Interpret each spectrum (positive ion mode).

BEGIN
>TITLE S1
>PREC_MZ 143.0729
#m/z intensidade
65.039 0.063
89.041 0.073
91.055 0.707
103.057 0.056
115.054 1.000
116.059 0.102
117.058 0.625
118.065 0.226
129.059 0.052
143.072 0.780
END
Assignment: By mass alone: 115.054 C9H7+. Retention time: 1.0 min.

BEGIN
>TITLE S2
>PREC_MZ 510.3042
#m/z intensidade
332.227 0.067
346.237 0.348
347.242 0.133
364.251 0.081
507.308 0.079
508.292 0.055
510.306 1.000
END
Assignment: Tentative composition C25H45NNaO8+. This ion alone may not settle the call. Retention time: 4.7 min.

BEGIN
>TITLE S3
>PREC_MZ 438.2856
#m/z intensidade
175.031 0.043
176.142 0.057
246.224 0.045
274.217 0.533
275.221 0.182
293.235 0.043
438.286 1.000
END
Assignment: Tentative composition C24H40NO6+. This scan alone may not settle the call. Estimated probability 0.72. Retention time: 4.6 min.
Peak formulas, by exact mass: m/z 274.217 C18H28NO+ | m/z 438.286 precursor

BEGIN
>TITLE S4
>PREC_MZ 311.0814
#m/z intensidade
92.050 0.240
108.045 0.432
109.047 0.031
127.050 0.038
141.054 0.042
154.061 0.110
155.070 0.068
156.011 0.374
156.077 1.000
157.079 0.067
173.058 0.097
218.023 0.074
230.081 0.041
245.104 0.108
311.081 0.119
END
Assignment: Likely Sulfadimethoxine, COc1cc(NS(=O)(=O)c2ccc(N)cc2)nc(OC)n1 (C12H14N4O4S, [M+H]+). Class: Benzene and substituted derivatives. Estimated probability 0.79. Retention time: 4.4 min.
Candidates for C12H14N4O4S [M+H]+, with the chance of each: Sulfadimethoxine, COc1cc(NS(=O)(=O)c2ccc(N)cc2)nc(OC)n1, p=0.79 | sulphamoprine, COc1cc(OC)nc(NS(=O)(=O)c2ccc(N)cc2)n1, p=0.09 | Sulfadoxine, COc1ncnc(NS(=O)(=O)c2ccc(N)cc2)c1OC, p=0.05 | none of these, p=0.07
Peak formulas, by exact mass: m/z 92.050 C6H6N+ from *c1ccc(N)cc1 | m/z 108.045 C6H6NO+ | m/z 154.061 C6H8N3O2+ from *Nc1cc(OC)nc(OC)n1 | m/z 155.070 C8H11O3+ | m/z 156.011 C6H6NO2S+ from *S(=O)(=O)c1ccc(N)cc1 | m/z 156.077 C6H10N3O2+ from *Nc1cc(OC)nc(OC)n1 | m/z 218.023 C6H8N3O4S+ from *S(=O)(=O)Nc1cc(OC)nc(OC)n1 | m/z 245.104 C12H13N4O2+ | m/z 311.081 precursor

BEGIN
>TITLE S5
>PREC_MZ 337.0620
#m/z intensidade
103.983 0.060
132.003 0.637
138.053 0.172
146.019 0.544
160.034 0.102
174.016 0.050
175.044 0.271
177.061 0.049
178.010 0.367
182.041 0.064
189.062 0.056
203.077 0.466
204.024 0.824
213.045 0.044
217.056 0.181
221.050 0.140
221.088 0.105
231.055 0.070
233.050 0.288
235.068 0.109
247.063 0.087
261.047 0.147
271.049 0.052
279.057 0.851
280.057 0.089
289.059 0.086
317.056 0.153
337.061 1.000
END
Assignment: Mass differences fit HF to 317.056, CH4S to 289.059. Retention time: 0.3 min.

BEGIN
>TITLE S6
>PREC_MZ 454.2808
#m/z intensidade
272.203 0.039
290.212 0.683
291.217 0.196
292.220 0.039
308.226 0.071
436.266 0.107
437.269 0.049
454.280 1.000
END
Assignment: Ion C24H40NO7+, likely [M+H]+ of C24H39NO7; structure open. Estimated probability 0.87. Retention time: 4.5 min.
Peak formulas, by exact mass: m/z 290.212 C18H28NO2+ | m/z 454.280 precursor

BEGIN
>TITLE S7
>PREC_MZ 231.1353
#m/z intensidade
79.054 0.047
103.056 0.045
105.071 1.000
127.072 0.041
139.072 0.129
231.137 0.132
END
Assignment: Tentatively 2-N-[(2-methylphenyl)methyl]-1,3,5-triazine-2,4,6-triamine, Cc1ccccc1CNc1nc(N)nc(N)n1 (C11H14N6, [M+H]+). Estimated probability 0.51. Retention time: 3.4 min.
Candidates for C11H14N6 [M+H]+, with the chance of each: 2-N-[(2-methylphenyl)methyl]-1,3,5-triazine-2,4,6-triamine, Cc1ccccc1CNc1nc(N)nc(N)n1, p=0.51 | 2-N-[(4-methylphenyl)methyl]-1,3,5-triazine-2,4,6-triamine, Cc1ccc(CNc2nc(N)nc(N)n2)cc1, p=0.04 | none of these, p=0.45
Peak formulas, by exact mass: m/z 79.054 C6H7+ | m/z 231.137 precursor

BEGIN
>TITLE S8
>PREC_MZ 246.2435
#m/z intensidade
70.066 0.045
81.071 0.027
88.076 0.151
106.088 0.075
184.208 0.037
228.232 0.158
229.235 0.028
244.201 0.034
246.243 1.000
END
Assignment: Ion formula C14H32NO2+; adduct and structure open. This scan alone may not settle the call. Estimated probability 0.98. Retention time: 5.1 min.
Candidates, with the chance of each: 2-[decyl(2-hydroxyethyl)amino]ethanol, CCCCCCCCCCN(CCO)CCO as [M+H]+, p=0.39 | Myristic acid, CCCCCCCCCCCCCC(=O)O as [M+NH4]+, p=0.11 | none of these, p=0.50
Peak formulas, by exact mass: m/z 81.071 C6H9+ | m/z 88.076 C4H10NO+ | m/z 228.232 C14H30NO+ | m/z 246.243 precursor

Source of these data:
Species: Homo sapiens
Instrument: maXis
Preparation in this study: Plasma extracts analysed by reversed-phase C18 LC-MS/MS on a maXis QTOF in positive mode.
Sample metadata: material: blood plasma; method: C18 reversed phase, positive mode, maXis QTOF
Study: ONR - Human-Plasma - QTOF
